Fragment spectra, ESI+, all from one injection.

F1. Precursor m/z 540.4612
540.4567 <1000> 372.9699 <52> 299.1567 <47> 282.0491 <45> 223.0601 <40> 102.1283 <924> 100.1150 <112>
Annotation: By mass alone: 102.1283 C6H16N+. Candidate ion formulas, none certain: C32H62NO5+, score 0.47. tR 4.0 min.

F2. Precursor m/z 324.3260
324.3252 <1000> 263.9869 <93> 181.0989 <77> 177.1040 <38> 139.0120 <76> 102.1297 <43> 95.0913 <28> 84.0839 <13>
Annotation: Tentative composition C21H42NO+. This ion alone may not settle the call. tR 4.0 min.

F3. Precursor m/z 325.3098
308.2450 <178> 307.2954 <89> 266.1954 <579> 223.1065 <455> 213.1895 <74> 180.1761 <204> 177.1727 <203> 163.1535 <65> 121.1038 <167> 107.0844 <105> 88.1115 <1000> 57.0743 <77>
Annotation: Tentative composition C21H41O2+. This ion alone may not settle the call. tR 4.0 min.

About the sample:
Organism or sample type: Homo sapiens
Study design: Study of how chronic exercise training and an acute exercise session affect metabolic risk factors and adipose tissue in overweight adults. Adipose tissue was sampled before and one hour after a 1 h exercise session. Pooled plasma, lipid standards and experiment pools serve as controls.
Material: subcutaneous adipose tissue
Treatment: before acute exercise
Method: QTOF positive mode
Title: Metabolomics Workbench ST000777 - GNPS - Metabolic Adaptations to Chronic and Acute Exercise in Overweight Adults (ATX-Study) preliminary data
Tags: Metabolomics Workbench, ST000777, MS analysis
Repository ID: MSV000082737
